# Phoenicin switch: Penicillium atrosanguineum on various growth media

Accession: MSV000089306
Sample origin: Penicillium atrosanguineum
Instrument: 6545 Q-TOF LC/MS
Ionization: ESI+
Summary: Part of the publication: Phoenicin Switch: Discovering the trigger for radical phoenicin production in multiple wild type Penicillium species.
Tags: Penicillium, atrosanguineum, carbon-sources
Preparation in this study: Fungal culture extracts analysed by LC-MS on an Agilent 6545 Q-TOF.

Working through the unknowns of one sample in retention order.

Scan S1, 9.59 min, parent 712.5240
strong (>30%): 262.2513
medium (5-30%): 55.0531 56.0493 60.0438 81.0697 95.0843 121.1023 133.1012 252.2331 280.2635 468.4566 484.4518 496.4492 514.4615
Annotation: Tentative formulas, best first: C40H75NO7P+ (96% of fragment height). The first would be C40H74NO7P as [M+H]+. Under C40H75NO7P+: fragment formulas: 514.4615 C34H60NO2+, 496.4492 C34H58NO+, 484.4518 C33H58NO+, 468.4566 C33H58N+, 280.2635 C18H34NO+, 262.2513 C18H32N+, 252.2331 C16H30NO+, 133.1012 C10H13+, 95.0843 C7H11+, 81.0697 C6H9+, 60.0438 C2H6NO+, 56.0493 C3H6N+, 55.0531 C4H7+.

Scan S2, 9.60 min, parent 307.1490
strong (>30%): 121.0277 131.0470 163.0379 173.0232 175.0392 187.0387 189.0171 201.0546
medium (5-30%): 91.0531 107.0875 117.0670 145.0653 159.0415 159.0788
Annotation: Unassigned.

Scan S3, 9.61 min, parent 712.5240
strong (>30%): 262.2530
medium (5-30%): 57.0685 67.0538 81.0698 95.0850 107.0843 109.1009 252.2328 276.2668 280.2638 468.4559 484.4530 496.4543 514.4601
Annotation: Low-mass fragments fit 109.1009 C8H13+, 95.0850 C7H11+, 81.0698 C6H9+, 67.0538 C5H7+. Tentative formulas, best first: C42H70N3O6+ (84% of fragment height).

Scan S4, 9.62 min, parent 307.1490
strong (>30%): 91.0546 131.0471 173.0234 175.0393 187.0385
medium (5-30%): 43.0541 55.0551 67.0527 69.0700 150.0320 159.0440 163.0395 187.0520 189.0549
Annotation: Low-mass fragments fit 91.0546 C7H7+, 69.0700 C5H9+, 55.0551 C4H7+, 43.0541 C3H7+. Possible markers: 91.0546 (benzyl or tropylium).

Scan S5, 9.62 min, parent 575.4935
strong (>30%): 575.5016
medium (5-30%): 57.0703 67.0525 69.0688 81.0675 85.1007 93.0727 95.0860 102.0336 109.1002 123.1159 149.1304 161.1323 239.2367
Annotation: Low-mass fragments fit 161.1323 C12H17+, 123.1159 C9H15+, 102.0336 C7H4N+, 95.0860 C7H11+, 85.1007 C6H13+, 69.0688 C5H9+, 57.0703 C4H9+.

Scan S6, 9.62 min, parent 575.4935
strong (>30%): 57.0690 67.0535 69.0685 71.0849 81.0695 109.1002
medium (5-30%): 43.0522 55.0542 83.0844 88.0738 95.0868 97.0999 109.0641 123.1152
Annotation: Low-mass fragments fit 83.0844 C6H11+, 81.0695 C6H9+, 71.0849 C5H11+, 67.0535 C5H7+, 57.0690 C4H9+, 55.0542 C4H7+.

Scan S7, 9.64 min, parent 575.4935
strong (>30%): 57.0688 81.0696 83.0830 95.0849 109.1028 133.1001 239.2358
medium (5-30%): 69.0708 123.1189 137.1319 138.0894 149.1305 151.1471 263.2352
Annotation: Low-mass fragments fit 137.1319 C10H17+, 95.0849 C7H11+, 81.0696 C6H9+, 69.0708 C5H9+, 57.0688 C4H9+.

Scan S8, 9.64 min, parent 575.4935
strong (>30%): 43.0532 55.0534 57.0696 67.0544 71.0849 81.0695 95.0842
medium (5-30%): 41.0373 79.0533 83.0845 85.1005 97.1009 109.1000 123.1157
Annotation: Low-mass fragments fit 97.1009 C7H13+, 85.1005 C6H13+, 83.0845 C6H11+, 81.0695 C6H9+, 71.0849 C5H11+, 67.0544 C5H7+, 57.0696 C4H9+, 55.0534 C4H7+, 43.0532 C3H7+.

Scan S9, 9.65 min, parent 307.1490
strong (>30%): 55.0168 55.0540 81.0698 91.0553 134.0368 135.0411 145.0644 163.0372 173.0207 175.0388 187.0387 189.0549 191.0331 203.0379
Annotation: Low-mass fragments fit 81.0698 C6H9+, 55.0540 C4H7+, 55.0168 C3H3O+.

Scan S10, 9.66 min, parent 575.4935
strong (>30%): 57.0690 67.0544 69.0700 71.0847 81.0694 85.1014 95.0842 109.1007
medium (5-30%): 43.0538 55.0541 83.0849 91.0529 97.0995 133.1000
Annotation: Low-mass fragments fit 109.1007 C8H13+, 85.1014 C6H13+, 83.0849 C6H11+, 81.0694 C6H9+, 71.0847 C5H11+, 69.0700 C5H9+, 67.0544 C5H7+, 57.0690 C4H9+, 55.0541 C4H7+, 43.0538 C3H7+. Tentative formulas, best first: C39H63N2O+ (78% of fragment height); C37H68O2P+ (78% of fragment height).

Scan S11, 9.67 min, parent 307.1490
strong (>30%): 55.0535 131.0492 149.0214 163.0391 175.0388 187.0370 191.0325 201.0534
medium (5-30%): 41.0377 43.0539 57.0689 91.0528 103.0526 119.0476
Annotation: Low-mass fragments fit 57.0689 C4H9+, 55.0535 C4H7+, 43.0539 C3H7+, 41.0377 C3H5+.

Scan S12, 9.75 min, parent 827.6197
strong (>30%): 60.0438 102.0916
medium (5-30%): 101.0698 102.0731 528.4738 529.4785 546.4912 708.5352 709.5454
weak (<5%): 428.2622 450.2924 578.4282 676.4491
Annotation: Low-mass fragments fit 102.0916 C5H12NO+, 101.0698 C4H9N2O+, 60.0438 C2H6NO+.

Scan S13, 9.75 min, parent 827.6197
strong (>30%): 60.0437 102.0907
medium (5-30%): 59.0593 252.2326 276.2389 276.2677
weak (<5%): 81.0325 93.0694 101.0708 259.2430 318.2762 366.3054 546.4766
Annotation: Low-mass fragments fit 60.0437 C2H6NO+, 59.0593 C2H7N2+.

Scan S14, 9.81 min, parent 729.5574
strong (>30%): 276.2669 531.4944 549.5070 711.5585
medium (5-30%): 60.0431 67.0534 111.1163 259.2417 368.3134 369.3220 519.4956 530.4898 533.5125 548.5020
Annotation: Ion formula probably C40H77N2O9+. A better scan would help confirm this. Estimated probability 0.74.
Annotated peaks: 548.5020: C35H66NO3+; 368.3134: C22H42NO3+; 276.2669: C19H34N+; 259.2417: C19H31+; 111.1163: C8H15+; 67.0534: C5H7+

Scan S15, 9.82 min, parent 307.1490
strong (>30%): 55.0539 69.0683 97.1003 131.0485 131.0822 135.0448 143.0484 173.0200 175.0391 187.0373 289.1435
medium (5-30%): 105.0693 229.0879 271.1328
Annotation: Low-mass fragments fit 105.0693 C8H9+, 97.1003 C7H13+, 55.0539 C4H7+.

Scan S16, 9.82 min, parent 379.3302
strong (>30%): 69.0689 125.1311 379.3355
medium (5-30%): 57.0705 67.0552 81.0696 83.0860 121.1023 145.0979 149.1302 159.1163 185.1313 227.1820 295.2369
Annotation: Low-mass fragments fit 159.1163 C12H15+, 83.0860 C6H11+, 81.0696 C6H9+, 69.0689 C5H9+, 67.0552 C5H7+, 57.0705 C4H9+.

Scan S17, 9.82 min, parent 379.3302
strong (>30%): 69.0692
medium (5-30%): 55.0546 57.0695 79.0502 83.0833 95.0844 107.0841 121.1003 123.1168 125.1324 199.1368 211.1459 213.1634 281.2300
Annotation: Low-mass fragments fit 125.1324 C9H17+, 123.1168 C9H15+, 121.1003 C9H13+, 69.0692 C5H9+, 57.0695 C4H9+, 55.0546 C4H7+. Tentative formulas, best first: C23H43N2O2+ (62% of fragment height).

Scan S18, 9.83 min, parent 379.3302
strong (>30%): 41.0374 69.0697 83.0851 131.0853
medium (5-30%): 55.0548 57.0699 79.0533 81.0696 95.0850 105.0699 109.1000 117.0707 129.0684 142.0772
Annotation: Low-mass fragments fit 131.0853 C10H11+, 117.0707 C9H9+, 105.0699 C8H9+, 95.0850 C7H11+, 83.0851 C6H11+, 81.0696 C6H9+, 69.0697 C5H9+, 57.0699 C4H9+, 55.0548 C4H7+, 41.0374 C3H5+.

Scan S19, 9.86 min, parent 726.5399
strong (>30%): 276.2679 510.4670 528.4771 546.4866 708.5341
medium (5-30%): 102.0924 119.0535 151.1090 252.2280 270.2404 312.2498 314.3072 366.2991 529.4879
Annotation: Unassigned.

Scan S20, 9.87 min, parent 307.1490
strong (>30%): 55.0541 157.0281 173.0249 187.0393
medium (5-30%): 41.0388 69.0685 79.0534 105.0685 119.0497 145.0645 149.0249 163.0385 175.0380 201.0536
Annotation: Low-mass fragments fit 79.0534 C6H7+, 55.0541 C4H7+, 41.0388 C3H5+.

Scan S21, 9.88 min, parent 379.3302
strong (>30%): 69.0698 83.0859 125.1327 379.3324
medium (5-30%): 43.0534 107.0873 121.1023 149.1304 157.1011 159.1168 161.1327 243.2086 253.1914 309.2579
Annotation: Tentative formulas, best first: C23H43N2O2+ (64% of fragment height). The first would be C23H42N2O2 as [M+H]+. Under C23H43N2O2+: assigned ions: 253.1914 C14H25N2O2+, 161.1327 C12H17+, 159.1168 C12H15+, 157.1011 C12H13+, 125.1327 C9H17+, 83.0859 C6H11+, 69.0698 C5H9+, 43.0534 C3H7+.

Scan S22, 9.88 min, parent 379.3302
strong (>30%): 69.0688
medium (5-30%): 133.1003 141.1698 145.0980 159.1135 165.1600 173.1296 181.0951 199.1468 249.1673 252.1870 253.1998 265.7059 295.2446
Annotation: Low-mass fragments fit 133.1003 C10H13+, 69.0688 C5H9+. Tentative formulas, best first: C23H43N2O2+ (42% of fragment height).

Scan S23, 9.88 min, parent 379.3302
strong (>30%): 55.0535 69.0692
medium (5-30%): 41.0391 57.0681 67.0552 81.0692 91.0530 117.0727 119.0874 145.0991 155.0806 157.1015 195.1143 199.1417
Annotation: Low-mass fragments fit 157.1015 C12H13+, 81.0692 C6H9+, 69.0692 C5H9+, 67.0552 C5H7+, 55.0535 C4H7+, 41.0391 C3H5+. Tentative formulas, best first: C23H43N2O2+ (54% of fragment height).

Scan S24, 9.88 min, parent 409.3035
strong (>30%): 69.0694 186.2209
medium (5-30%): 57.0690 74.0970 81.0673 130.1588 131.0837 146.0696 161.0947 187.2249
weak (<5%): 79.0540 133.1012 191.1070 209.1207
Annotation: Low-mass fragments fit 130.1588 C8H20N+, 74.0970 C4H12N+, 69.0694 C5H9+, 57.0690 C4H9+. Tentative formulas, best first: C23H41N2O4+ (67% of fragment height).

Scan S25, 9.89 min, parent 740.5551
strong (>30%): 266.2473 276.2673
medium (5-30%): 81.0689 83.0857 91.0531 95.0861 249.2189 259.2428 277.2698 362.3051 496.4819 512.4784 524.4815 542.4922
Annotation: Low-mass fragments fit 95.0861 C7H11+, 83.0857 C6H11+. Tentative formulas, best first: C40H80NNaO7P+ (92% of fragment height).

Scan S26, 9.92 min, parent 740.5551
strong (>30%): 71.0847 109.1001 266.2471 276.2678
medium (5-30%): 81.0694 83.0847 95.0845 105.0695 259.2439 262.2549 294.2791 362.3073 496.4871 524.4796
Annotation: Low-mass fragments fit 105.0695 C8H9+, 83.0847 C6H11+, 81.0694 C6H9+, 71.0847 C5H11+.

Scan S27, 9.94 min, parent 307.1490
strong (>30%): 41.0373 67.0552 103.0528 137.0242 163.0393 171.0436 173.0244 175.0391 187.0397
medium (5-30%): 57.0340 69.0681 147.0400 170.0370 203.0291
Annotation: Low-mass fragments fit 67.0552 C5H7+, 57.0340 C3H5O+.

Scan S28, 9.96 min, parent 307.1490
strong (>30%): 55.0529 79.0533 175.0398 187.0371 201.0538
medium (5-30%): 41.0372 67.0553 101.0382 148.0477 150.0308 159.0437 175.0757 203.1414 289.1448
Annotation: Low-mass fragments fit 101.0382 C8H5+.

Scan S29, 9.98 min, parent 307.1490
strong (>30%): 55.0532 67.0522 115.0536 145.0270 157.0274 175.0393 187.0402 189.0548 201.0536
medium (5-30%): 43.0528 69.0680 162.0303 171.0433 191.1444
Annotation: Low-mass fragments fit 115.0536 C9H7+, 55.0532 C4H7+.
